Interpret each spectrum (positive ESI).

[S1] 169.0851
strong (>30%): 71.049 [C4H7O+ (loss of C5H6O2)] 81.070 [C6H9+ (loss of C3H4O3)] 109.064 [C7H9O+ (loss of C2H4O2)] 109.101 114.971 123.116 124.112 128.950 146.961 151.111
Call: Ion C9H13O3+, likely [M+H]+ of C9H12O3; structure open. Confidence 0.96. Retention time: 1260 s.

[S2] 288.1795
strong (>30%): 57.070 [C4H9+] 71.085 [C5H11+] 87.044 [C4H7O2+] 106.086 [C4H12NO2+] 226.893 227.200 236.877 242.174 [C13H24NO3+ (loss of CH2O2)] 254.888 264.872
Call: Ion C14H26NO5+, likely [M+H]+ of C14H25NO5; structure open. Confidence 0.87. Retention time: 1261 s.

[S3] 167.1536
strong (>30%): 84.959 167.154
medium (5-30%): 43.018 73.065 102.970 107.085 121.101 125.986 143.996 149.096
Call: Tentative composition C10H19N2+. This spectrum alone may not be enough to confirm it. Much of the strong signal is not assigned to this ion. Retention time: 1261 s.

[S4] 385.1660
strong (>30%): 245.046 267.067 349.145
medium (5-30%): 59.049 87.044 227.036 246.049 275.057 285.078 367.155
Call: Neutral losses: H2O to 367.155, 2 H2O to 349.145. Tentative formulas, best first: C22H26ClN2O2+ (83% of fragment height); C19H29O6S+ (78% of fragment height). If right, neutral C22H25ClN2O2, [M+H]+. Under C22H26ClN2O2+: peaks explained: 367.155 C22H24ClN2O+, 349.145 C22H22ClN2+, 285.078 C16H14ClN2O+, 275.057 C14H12ClN2O2+, 267.067 C16H12ClN2+, 245.046 C13H10ClN2O+, 227.036 C13H8ClN2+, 87.044 C4H7O2+, 59.049 C3H7O+. Retention time: 1262 s.

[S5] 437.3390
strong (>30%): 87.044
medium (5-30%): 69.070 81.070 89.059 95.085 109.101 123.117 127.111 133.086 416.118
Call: By mass alone: 133.086 C6H13O3+, 127.111 C8H15O+, 123.117 C9H15+, 109.101 C8H13+, 95.085 C7H11+, 89.059 C4H9O2+, 87.044 C4H7O2+, 81.070 C6H9+, 69.070 C5H9+. Commonly read as 133.086 (polyethylene glycol unit), 89.059 (polyethylene glycol unit), though other structures fit. Retention time: 1262 s.

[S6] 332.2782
strong (>30%): 57.070 [C4H9+] 89.059 133.085 151.096 [C6H15O4+]
medium (5-30%): 59.049 [C3H7O+] 71.085 [C5H11+] 85.101 [C6H13+] 87.044 [C4H7O2+] 107.070 [C4H11O3+]
weak (<5%): 195.122
Call: Tentative composition C18H38NO4+. This ion alone may not settle the call. Confidence 0.89. Retention time: 1263 s.

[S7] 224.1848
strong (>30%): 57.070 [C4H9+] 81.070 [C6H9+] 83.085 [C6H11+] 95.085 [C7H11+] 100.112 107.085 [C8H11+] 109.101 [C8H13+] 163.148 180.174 207.137
Call: Tentative composition C10H26NO4+. This ion alone may not settle the call. Confidence 0.75. Retention time: 1264 s.

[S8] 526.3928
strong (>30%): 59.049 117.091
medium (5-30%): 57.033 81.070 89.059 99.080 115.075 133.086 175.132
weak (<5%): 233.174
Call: Tentative formulas, best first: C26H56NO9+ (94% of fragment height). If right, neutral C26H52O9, [M+NH4]+. Under C26H56NO9+: fragment formulas: 175.132 C9H19O3+, 133.086 C6H13O3+, 117.091 C6H13O2+, 115.075 C6H11O2+, 99.080 C6H11O+, 89.059 C4H9O2+, 81.070 C6H9+, 59.049 C3H7O+, 57.033 C3H5O+. Retention time: 1265 s.

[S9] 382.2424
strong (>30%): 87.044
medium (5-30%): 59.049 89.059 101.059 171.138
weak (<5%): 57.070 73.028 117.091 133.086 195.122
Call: Tentative formulas, best first: C17H36NO8+ (86% of fragment height). If right, neutral C17H32O8, [M+NH4]+. Under C17H36NO8+: peaks explained: 171.138 C10H19O2+, 117.091 C6H13O2+, 101.059 C5H9O2+, 89.059 C4H9O2+, 87.044 C4H7O2+, 59.049 C3H7O+. Retention time: 1266 s.

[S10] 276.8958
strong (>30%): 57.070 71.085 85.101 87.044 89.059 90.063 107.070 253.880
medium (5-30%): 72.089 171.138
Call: By mass alone: 71.085 C5H11+, 57.070 C4H9+. Retention time: 1268 s.

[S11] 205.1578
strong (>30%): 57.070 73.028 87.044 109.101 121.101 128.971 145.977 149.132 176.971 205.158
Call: The ion is C14H21O+. Retention time: 1268 s.

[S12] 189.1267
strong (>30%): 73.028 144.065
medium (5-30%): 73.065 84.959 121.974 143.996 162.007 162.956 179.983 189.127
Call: Tentative composition C13H17O+. This spectrum alone may not be enough to confirm it. Much of the strong signal is not assigned to this ion. Retention time: 1268 s.

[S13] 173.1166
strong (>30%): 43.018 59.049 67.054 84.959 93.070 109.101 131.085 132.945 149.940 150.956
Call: Ion C9H17O3+, likely [M+H]+ of C9H16O3; structure open. Retention time: 1269 s.

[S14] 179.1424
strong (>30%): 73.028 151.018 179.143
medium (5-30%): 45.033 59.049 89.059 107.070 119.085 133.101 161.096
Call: Ion C12H19O+, likely [M+H]+ of C12H18O; structure open. Retention time: 1270 s.

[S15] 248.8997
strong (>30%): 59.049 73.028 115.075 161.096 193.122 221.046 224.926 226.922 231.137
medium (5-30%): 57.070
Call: Unknown. Retention time: 1271 s.

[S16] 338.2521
strong (>30%): 59.049 [C3H7O+] 87.044 [C4H7O2+] 89.059 [C4H9O2+] 101.059 [C5H9O2+]
medium (5-30%): 57.070 [C4H9+] 71.085 [C5H11+] 151.096 [C6H15O4+] 171.137 [C10H19O2+] 298.109 316.120
Call: Ion C16H36NO6+, likely [M+NH4]+ of C16H32O6; structure open. Confidence 0.90. Retention time: 1271 s.

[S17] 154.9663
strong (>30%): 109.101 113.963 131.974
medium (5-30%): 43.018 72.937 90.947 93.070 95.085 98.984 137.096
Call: Probably not a sample metabolite as such: iron adduct ion, FeC4H5NO2+. Confidence 0.97. Retention time: 1272 s.

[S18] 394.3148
strong (>30%): 74.096 87.044 [C4H7O2+] 89.059 [C4H9O2+] 195.122 [C8H19O5+] 227.200
medium (5-30%): 57.070 [C4H9+] 59.049 [C3H7O+] 71.085 [C5H11+] 133.085 [C6H13O3+] 349.293 [C19H41O5+ (loss of CH3NO)]
Call: Tentative composition C20H44NO6+. Confidence 0.84. Retention time: 1276 s.

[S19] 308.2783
strong (>30%): 59.049 [C3H7O+] 89.059 151.096 [C6H15O4+]
medium (5-30%): 57.070 [C4H9+] 71.085 [C5H11+] 73.028 [C3H5O2+] 85.101 [C6H13+] 101.059 [C5H9O2+] 117.091 [C6H13O2+] 133.085
Call: Tentatively 2-[2-(2-decoxyethoxy)ethoxy]ethanol, CCCCCCCCCCOCCOCCOCCO or a related isomer (C16H34O4, [M+NH4]+). Confidence 0.51. Retention time: 1277 s.
Possible structures for C16H34O4 [M+NH4]+ (probability): 2-[2-(2-decoxyethoxy)ethoxy]ethanol, CCCCCCCCCCOCCOCCOCCO, p=0.14 | other, p=0.86

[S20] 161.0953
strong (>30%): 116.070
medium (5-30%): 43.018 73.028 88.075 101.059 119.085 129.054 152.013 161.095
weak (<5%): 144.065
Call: Tentative composition C11H13O+. Possibly formed in the source. Much of the strong signal is not assigned to this ion. Retention time: 1277 s.

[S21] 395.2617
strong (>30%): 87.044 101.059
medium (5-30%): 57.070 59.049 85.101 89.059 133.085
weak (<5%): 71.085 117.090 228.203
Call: By mass alone: 133.085 C6H13O3+, 101.059 C5H9O2+, 89.059 C4H9O2+, 87.044 C4H7O2+, 85.101 C6H13+, 59.049 C3H7O+, 57.070 C4H9+. Commonly read as 89.059 (polyethylene glycol unit), though other structures fit. Tentative formulas, best first: C19H39O8+ (85% of fragment height). Retention time: 1278 s.

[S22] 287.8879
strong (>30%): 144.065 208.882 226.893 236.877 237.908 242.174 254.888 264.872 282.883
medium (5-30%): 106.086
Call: Unknown. Retention time: 1278 s.

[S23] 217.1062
strong (>30%): 111.044 [C6H7O2+] 155.070 [C8H11O3+ (loss of C2H6O2)] 170.153 173.080 [C8H13O4+ (loss of C2H4O)] 199.147 217.106 [C10H17O5+ precursor]
medium (5-30%): 90.055 105.069 [C8H9+] 157.101 159.116
Call: Tentatively Lactone G (AA-DEG), O=C1CCCCC(=O)OCCOCCO1 or a related isomer (C10H16O5, [M+H]+). Confidence 0.53. Retention time: 1281 s.
Possible structures for C10H16O5 [M+H]+ (probability): Lactone G (AA-DEG), O=C1CCCCC(=O)OCCOCCO1, p=0.25 | other, p=0.75

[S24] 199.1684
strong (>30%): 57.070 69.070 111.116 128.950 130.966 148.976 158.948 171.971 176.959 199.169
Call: Ion C12H23O2+, likely [M+H]+ of C12H22O2; structure open. Much of the strong signal is not assigned to this ion. Retention time: 1284 s.

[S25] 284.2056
strong (>30%): 57.070 [C4H9+] 89.059 [C4H9O2+] 133.085 [C6H13O3+] 239.148 [C10H23O6+ (loss of C2H7N)] 262.073
medium (5-30%): 73.028 [C3H5O2+] 81.070 [C6H9+] 109.101 [C8H13+] 125.096 [C8H13O+] 244.062
Call: Tentative composition C12H30NO6+. This spectrum alone may not be enough to confirm it. Confidence 0.75. Retention time: 1285 s.
Possible structures for C12H26O6 [M+NH4]+ (probability): 3,6,9,12,15-Pentaoxaheptadecan-1-ol, CCOCCOCCOCCOCCOCCO, p=0.39 | other, p=0.61

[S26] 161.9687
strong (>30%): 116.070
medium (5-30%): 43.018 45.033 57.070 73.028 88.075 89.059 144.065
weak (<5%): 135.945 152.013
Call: No annotation. Retention time: 1288 s.

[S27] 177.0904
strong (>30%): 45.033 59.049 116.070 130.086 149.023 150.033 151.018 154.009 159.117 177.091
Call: Ion C11H13O2+, likely [M+H]+ of C11H12O2; structure open. Retention time: 1289 s.

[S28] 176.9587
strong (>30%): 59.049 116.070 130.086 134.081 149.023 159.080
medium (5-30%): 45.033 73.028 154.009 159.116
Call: Unknown. Retention time: 1290 s.

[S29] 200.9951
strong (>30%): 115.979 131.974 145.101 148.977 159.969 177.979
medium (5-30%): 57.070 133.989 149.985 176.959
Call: No confident match or formula. Retention time: 1292 s.

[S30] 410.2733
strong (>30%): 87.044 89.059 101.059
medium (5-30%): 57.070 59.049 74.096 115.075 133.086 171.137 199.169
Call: Tentative formulas, best first: C19H40NO8+ (87% of fragment height). Under C19H40NO8+: fragments: 199.169 C12H23O2+, 171.137 C10H19O2+, 133.086 C6H13O3+, 115.075 C6H11O2+, 101.059 C5H9O2+, 89.059 C4H9O2+, 87.044 C4H7O2+, 59.049 C3H7O+, 57.070 C4H9+. Retention time: 1297 s.

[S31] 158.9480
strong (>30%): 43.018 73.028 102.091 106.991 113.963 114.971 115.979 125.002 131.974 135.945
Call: Probably not a sample metabolite as such: iron adduct ion, FeC2H3N2O3+. Confidence 0.97. Retention time: 1298 s.

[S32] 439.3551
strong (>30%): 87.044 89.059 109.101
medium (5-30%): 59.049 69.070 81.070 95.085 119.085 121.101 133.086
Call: By mass alone: 133.086 C6H13O3+, 121.101 C9H13+, 119.085 C9H11+, 109.101 C8H13+, 95.085 C7H11+, 89.059 C4H9O2+, 87.044 C4H7O2+, 81.070 C6H9+, 69.070 C5H9+, 59.049 C3H7O+. Commonly read as 133.086 (polyethylene glycol unit), 89.059 (polyethylene glycol unit), though other structures fit. Retention time: 1299 s.

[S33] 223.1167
strong (>30%): 73.028 [C3H5O2+] 73.064 [C4H9O+] 89.059 [C4H9O2+]
medium (5-30%): 59.049 [C3H7O+] 131.106 [C7H15O2+ (loss of C2H4O4)] 133.085 [C6H13O3+ (loss of C3H6O3)] 147.981 156.982 200.972 207.031
Call: [M+H]+ of C9H18O6; best candidate, uncertain: 2-[2-[2-(2-hydroxyethoxy)ethoxy]ethoxy]ethyl formate, O=COCCOCCOCCOCCO. Confidence 0.50. Retention time: 1302 s.
Possible structures for C9H18O6 [M+H]+ (probability): 2-[2-[2-(2-hydroxyethoxy)ethoxy]ethoxy]ethyl formate, O=COCCOCCOCCOCCO, p=0.50 | other, p=0.50

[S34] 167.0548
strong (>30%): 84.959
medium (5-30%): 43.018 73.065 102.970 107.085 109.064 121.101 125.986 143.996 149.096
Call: By mass alone: 43.018 C2H3O+. Retention time: 1306 s.

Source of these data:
Organism: Archangium primigenium
Instrument: Orbitrap Fusion
Method: Orbitrap Fusion
Data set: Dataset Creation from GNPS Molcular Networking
Keywords: Archangium
